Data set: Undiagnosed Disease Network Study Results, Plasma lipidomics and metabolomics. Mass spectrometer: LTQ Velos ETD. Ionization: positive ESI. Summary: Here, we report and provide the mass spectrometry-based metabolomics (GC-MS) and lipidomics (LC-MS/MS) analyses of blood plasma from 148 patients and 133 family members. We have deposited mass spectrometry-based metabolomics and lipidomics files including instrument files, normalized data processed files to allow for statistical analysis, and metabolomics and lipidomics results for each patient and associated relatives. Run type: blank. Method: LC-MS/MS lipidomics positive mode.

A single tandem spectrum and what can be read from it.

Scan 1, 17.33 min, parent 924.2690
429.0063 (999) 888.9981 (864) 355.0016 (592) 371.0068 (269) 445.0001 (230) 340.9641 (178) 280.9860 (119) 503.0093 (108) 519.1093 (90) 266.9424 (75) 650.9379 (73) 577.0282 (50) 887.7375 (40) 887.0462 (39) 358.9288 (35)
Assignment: Reads as siloxane background ion. This scan alone may not settle the call.
